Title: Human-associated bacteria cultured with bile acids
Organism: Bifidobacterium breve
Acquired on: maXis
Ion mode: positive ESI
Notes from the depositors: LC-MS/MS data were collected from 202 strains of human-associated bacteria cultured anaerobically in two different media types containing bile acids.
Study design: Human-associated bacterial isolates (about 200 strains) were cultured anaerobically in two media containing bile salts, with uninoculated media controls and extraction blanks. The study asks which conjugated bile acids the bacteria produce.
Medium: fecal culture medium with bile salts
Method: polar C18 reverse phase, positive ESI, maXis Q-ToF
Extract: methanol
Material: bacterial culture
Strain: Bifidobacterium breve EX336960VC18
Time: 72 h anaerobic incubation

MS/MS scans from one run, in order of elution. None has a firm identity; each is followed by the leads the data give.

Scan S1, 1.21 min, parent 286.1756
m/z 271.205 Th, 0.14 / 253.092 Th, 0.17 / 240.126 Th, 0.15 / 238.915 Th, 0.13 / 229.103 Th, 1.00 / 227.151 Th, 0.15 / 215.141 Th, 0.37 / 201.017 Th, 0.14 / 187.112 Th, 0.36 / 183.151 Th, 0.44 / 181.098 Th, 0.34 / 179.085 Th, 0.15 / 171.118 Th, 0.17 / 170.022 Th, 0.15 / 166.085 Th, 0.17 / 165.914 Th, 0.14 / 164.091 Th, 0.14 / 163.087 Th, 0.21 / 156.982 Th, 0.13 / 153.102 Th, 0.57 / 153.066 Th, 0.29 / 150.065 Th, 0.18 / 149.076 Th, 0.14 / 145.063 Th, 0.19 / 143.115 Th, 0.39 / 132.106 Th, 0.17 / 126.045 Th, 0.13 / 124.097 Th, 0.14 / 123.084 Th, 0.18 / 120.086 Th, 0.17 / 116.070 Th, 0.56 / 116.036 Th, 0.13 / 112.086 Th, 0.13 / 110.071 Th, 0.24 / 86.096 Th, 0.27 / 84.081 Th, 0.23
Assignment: Ion formula C13H24N3O4+; adduct and structure open. A better scan would help confirm this.

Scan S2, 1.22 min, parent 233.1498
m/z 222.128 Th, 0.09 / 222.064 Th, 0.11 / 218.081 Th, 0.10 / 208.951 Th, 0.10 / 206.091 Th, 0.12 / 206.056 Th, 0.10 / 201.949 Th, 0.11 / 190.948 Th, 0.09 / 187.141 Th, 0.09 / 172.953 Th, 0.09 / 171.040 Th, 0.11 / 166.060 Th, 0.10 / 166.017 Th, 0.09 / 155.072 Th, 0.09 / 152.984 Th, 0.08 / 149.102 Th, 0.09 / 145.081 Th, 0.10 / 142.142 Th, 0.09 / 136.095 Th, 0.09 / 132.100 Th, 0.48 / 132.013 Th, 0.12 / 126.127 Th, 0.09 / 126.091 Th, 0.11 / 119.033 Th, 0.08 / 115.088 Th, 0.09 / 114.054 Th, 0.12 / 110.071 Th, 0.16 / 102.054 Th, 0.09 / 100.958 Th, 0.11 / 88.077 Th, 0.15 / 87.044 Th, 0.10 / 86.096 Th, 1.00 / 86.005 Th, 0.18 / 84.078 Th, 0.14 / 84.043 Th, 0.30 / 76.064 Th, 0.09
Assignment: Main product ions: 86.096 C5H12N+, 84.043 C4H6NO+. C10H21N2O4+; most likely C10H20N2O4 as [M+H]+. No structure assigned.

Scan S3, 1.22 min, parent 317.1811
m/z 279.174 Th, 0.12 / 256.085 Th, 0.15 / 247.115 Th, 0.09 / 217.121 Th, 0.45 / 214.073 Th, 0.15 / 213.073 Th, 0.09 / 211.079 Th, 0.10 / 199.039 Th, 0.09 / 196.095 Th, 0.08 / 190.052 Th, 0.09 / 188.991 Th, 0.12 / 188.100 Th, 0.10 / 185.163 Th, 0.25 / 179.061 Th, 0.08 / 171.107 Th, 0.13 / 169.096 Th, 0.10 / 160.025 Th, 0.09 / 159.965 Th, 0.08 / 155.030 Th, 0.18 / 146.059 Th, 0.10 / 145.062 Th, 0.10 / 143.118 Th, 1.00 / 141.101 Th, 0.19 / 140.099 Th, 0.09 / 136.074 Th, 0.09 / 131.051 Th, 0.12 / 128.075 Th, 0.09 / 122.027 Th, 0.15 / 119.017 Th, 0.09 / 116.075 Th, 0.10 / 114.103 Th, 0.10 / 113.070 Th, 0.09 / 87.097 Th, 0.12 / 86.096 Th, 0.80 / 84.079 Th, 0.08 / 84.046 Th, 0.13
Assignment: Best ion formula, uncertain: C13H25N4O5+. A better scan would help confirm this. Estimated probability 0.71.
Ranked candidates for C13H24N4O5 [M+H]+: Gly-Leu-Gln, CC(C)CC(NC(=O)CN)C(=O)NC(CCC(N)=O)C(=O)O: 0.11; Gly-Ile-Gln, CCC(C)C(NC(=O)CN)C(=O)NC(CCC(N)=O)C(=O)O: 0.08; other: 0.81

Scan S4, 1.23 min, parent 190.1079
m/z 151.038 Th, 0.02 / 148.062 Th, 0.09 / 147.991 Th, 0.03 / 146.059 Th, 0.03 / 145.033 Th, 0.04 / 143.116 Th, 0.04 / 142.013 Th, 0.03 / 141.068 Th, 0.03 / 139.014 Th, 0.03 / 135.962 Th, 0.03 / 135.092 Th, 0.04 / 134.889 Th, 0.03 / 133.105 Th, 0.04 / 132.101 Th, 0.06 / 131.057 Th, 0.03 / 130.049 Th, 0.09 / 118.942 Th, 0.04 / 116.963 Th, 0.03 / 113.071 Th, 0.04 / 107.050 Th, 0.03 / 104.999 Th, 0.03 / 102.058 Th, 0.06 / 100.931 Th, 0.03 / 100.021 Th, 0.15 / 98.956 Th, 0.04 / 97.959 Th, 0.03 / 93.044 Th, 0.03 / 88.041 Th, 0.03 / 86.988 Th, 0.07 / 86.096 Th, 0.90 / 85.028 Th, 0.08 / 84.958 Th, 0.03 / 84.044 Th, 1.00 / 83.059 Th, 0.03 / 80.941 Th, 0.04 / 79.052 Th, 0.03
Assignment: Ion formula C8H16NO4+; adduct and structure open. Class: Carboxylic acids and derivatives. A better scan would help confirm this. Estimated probability 0.98.

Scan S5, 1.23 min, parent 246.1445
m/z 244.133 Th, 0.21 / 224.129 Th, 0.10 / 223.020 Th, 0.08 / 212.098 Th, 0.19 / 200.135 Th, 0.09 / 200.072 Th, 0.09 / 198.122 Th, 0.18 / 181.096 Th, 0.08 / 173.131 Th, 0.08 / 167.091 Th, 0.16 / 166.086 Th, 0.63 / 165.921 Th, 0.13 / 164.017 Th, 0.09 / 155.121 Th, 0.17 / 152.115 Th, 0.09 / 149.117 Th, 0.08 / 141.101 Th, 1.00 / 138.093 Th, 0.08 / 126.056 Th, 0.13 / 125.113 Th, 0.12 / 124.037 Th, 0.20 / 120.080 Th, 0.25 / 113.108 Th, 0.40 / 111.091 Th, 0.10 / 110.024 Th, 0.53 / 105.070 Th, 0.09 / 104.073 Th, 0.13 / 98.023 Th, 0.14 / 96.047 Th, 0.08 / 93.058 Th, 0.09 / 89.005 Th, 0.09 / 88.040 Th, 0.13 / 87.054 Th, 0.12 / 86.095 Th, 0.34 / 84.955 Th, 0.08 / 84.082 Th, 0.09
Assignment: Best ion formula, uncertain: C10H20N3O4+. Class: Carboxylic acids and derivatives. Estimated probability 0.53.

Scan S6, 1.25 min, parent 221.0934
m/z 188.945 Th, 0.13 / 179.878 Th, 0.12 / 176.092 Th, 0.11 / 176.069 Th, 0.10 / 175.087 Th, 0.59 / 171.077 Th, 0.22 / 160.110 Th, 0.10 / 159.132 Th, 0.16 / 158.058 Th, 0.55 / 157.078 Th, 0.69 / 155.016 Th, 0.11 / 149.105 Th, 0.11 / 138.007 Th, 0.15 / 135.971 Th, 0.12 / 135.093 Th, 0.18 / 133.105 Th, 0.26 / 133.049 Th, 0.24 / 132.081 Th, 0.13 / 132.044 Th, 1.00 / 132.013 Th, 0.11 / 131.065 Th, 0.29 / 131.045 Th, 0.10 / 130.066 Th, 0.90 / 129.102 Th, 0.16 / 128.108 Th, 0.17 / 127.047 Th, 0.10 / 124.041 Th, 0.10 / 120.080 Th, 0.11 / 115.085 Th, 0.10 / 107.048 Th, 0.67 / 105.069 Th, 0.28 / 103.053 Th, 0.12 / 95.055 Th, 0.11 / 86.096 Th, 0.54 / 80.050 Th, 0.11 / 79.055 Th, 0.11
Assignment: Losses from the precursor: CH2O2 + H2O to 157.078, C3H2O3 to 135.093. Ion formula C11H13N2O3+; adduct and structure open. A better scan would help confirm this.

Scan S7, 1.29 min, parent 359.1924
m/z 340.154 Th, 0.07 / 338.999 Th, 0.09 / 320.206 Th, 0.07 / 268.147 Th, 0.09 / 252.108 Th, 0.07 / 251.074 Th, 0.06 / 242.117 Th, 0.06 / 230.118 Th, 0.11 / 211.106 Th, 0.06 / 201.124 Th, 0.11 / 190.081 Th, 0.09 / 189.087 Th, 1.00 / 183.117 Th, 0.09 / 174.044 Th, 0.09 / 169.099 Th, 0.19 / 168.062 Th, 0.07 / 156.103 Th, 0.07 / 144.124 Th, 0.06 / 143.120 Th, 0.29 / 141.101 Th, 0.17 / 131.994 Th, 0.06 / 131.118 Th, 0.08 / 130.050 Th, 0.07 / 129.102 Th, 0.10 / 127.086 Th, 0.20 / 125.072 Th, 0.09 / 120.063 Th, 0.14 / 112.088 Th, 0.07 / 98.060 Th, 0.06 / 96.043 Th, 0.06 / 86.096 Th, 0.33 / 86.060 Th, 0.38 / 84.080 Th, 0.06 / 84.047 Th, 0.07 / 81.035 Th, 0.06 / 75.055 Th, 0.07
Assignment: Best ion formula, uncertain: C15H27N4O6+. Estimated probability 0.53.

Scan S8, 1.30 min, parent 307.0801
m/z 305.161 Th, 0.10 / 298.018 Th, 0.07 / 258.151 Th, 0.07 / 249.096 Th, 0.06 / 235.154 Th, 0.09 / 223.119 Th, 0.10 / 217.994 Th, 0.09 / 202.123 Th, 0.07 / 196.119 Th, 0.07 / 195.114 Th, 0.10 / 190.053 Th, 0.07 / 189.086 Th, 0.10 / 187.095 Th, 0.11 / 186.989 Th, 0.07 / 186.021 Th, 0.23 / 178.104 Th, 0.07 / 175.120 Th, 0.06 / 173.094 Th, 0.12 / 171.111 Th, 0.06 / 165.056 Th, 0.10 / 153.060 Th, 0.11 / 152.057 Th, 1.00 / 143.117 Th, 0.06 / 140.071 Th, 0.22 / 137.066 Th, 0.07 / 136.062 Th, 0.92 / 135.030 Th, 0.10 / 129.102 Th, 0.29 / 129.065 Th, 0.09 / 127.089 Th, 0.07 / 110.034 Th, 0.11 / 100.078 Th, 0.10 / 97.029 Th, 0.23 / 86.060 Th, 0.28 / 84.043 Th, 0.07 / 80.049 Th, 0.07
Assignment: Small ions: 140.071 C7H10NO2+, 129.065 C5H9N2O2+, 110.034 C4H4N3O+, 97.029 C5H5O2+, 86.060 C4H8NO+.

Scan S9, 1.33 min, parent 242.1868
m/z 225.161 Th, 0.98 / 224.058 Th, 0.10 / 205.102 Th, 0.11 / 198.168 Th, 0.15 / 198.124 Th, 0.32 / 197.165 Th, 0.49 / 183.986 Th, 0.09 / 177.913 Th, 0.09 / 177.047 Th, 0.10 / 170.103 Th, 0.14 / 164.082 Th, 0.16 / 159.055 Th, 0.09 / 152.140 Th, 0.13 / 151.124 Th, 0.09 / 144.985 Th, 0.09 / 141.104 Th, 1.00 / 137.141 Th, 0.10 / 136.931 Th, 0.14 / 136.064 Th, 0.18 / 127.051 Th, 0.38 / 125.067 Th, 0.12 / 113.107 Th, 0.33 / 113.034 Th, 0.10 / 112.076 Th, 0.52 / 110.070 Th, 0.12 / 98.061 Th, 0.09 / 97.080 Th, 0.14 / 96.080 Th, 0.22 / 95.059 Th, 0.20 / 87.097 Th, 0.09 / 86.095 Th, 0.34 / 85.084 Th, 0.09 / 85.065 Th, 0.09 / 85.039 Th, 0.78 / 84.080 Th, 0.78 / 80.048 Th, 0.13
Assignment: Losses from the precursor: NH3 to 225.161, CH3NO to 197.165. Best ion formula, uncertain: C12H24N3O2+. A better scan would help confirm this. Estimated probability 0.89.
Ranked candidates: H-Lys-Leu-OH, CC(C)CC(NC(=O)C(N)CCCCN)C(=O)O as [M+H-H2O]+: 0.28; 3-(4-aminobutyl)-6-(2-methylpropyl)piperazine-2,5-dione, CC(C)CC1NC(=O)C(CCCCN)NC1=O as [M+H]+: 0.05; other: 0.67

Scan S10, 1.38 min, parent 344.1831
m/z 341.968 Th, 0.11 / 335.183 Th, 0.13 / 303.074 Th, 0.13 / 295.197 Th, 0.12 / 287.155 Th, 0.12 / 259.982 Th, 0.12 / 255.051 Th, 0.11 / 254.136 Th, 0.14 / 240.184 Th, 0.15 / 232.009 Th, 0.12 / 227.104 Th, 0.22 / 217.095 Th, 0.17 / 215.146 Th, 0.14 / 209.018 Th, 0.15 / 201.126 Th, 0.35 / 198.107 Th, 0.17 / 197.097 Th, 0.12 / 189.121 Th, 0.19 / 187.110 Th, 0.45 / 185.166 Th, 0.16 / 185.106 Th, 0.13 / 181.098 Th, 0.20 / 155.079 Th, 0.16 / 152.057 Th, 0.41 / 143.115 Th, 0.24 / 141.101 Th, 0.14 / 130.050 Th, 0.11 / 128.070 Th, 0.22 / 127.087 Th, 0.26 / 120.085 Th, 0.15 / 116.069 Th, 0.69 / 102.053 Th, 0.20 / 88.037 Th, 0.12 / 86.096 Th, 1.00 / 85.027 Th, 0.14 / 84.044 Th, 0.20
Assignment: Tentatively Glu-Val-Pro, CC(C)C(NC(=O)C(N)CCC(=O)O)C(=O)N1CCCC1C(=O)O or a related isomer (C15H25N3O6, [M+H]+). Class: Carboxylic acids and derivatives. A better scan would help confirm this. Estimated probability 0.61.
Ranked candidates for C15H25N3O6 [M+H]+: Glu-Val-Pro, CC(C)C(NC(=O)C(N)CCC(=O)O)C(=O)N1CCCC1C(=O)O: 0.61; other: 0.39

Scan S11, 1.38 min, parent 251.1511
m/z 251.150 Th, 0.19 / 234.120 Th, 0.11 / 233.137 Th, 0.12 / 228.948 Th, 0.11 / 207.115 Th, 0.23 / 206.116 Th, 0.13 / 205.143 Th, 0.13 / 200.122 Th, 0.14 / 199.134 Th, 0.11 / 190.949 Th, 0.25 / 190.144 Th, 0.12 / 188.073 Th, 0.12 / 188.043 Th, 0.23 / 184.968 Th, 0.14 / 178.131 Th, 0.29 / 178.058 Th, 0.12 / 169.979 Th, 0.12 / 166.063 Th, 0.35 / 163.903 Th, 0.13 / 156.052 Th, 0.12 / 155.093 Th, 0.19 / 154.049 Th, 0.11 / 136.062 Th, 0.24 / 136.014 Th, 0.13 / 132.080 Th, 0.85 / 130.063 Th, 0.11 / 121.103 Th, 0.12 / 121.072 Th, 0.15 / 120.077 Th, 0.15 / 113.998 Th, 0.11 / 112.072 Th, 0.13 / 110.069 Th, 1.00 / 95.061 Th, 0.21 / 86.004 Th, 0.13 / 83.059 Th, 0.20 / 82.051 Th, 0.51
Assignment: Best ion formula, uncertain: C12H19N4O2+. A better scan would help confirm this. Much of the strong signal is not assigned to this ion.

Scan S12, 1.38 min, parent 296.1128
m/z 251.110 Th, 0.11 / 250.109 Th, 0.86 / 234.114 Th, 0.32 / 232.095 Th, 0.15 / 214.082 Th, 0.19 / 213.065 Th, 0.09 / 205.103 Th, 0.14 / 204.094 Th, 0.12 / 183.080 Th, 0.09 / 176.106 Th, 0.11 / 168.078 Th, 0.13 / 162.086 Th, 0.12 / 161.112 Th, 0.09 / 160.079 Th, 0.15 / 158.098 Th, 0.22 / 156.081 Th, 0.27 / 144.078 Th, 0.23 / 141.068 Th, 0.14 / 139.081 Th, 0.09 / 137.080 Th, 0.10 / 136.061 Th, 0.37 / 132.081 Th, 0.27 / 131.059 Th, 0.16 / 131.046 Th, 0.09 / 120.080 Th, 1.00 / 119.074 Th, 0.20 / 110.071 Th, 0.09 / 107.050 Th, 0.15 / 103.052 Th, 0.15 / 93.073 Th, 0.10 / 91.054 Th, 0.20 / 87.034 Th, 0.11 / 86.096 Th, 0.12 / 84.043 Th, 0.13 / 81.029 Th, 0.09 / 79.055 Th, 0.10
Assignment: Losses from the precursor: C6H8O6 to 120.080. Main product ions: 234.114 C13H16NO3+, 156.081 C11H10N+, 136.061 C4H10NO4+, 120.080 C8H10N+. C14H18NO6+; most likely C14H17NO6 as [M+H]+. No structure assigned. Estimated probability 0.77.
Ranked candidates for C14H17NO6 [M+H]+: 2-[[(1R)-1-carboxy-2-phenylethyl]amino]pentanedioic acid, O=C(O)CCC(NC(Cc1ccccc1)C(=O)O)C(=O)O: 0.14; CC(OC(=O)CO)C(=O)NC(Cc1ccccc1)C(=O)O (in silico): 0.03; other: 0.83

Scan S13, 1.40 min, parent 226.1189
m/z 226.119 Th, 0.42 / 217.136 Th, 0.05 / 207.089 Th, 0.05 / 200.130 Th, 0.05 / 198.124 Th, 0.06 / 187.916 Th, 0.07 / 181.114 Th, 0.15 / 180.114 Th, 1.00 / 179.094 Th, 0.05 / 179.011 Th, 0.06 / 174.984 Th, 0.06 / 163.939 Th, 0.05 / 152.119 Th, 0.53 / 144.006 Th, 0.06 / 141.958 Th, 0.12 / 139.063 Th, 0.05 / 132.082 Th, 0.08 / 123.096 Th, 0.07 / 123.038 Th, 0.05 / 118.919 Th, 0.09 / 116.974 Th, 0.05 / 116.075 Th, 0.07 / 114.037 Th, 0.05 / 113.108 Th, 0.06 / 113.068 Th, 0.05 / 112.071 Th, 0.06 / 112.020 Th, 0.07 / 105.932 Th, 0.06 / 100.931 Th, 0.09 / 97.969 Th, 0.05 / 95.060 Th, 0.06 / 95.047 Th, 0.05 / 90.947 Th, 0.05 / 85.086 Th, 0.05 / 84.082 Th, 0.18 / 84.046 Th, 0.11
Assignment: Losses from the precursor: CH2O2 to 180.114, C2H2O3 to 152.119. Best ion formula, uncertain: C10H16N3O3+. Class: Carboxylic acids and derivatives. Estimated probability 0.64.

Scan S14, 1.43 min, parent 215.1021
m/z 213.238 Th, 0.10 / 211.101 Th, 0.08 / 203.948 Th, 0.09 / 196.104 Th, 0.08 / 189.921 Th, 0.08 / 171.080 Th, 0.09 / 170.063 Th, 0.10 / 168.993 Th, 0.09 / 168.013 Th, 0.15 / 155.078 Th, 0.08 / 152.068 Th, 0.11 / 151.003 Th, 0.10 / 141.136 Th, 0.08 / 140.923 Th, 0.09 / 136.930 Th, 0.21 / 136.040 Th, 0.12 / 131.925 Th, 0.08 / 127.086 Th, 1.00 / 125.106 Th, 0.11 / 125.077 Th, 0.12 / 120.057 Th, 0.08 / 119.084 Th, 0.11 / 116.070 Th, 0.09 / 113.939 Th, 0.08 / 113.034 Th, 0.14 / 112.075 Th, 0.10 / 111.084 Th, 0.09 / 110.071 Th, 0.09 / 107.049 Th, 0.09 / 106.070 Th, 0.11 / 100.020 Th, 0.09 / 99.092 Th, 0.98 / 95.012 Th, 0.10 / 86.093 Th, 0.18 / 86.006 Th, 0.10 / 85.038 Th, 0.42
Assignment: C9H15N2O4+; most likely C9H14N2O4 as [M+H]+. No structure assigned. Class: Carboxylic acids and derivatives. A better scan would help confirm this. Estimated probability 0.89.
Ranked candidates for C9H14N2O4 [M+H]+: Cairomycin A, CC(C)C1NC(=O)C(CC(=O)O)NC1=O: 0.15; other: 0.85

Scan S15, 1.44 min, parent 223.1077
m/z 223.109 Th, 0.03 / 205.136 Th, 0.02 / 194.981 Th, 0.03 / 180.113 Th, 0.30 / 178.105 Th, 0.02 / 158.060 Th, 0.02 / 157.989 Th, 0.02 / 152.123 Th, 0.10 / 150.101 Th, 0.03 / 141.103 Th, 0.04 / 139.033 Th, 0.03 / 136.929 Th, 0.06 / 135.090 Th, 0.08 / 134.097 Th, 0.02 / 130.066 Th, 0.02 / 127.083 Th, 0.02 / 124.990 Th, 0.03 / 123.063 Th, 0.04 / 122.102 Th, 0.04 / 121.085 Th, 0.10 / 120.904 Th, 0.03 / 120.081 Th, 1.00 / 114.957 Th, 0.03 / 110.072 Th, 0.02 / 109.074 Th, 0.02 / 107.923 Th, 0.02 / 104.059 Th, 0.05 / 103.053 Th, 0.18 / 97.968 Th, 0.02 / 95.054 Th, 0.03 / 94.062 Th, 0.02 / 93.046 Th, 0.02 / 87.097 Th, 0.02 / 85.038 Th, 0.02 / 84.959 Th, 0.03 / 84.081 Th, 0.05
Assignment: Fragments: 120.081 C8H10N+, 84.081 C5H10N+. C11H15N2O3+; most likely C11H14N2O3 as [M+H]+. No structure assigned. Class: Carboxylic acids and derivatives. Estimated probability 0.90.
Ranked candidates for C11H14N2O3 [M+H]+: Glycyl-phenylalanine, NCC(=O)NC(Cc1ccccc1)C(=O)O: 0.26; other: 0.74

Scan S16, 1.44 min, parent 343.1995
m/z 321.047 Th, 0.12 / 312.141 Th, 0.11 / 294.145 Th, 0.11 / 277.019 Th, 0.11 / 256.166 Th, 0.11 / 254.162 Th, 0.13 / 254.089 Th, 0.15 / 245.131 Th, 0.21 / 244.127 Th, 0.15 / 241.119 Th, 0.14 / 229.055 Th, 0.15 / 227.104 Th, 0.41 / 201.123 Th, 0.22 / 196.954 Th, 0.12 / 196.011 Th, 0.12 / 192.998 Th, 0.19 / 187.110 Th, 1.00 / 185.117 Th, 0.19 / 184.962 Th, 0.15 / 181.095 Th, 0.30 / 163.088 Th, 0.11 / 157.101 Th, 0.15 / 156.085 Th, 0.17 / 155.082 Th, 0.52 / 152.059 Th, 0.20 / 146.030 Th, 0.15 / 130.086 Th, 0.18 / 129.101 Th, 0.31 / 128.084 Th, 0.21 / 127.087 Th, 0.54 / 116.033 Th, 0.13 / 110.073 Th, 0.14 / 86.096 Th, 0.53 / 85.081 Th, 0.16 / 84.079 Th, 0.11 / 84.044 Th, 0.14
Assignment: Small ions: 157.101 C12H13+, 127.087 C6H11N2O+, 86.096 C5H12N+, 84.044 C4H6NO+.
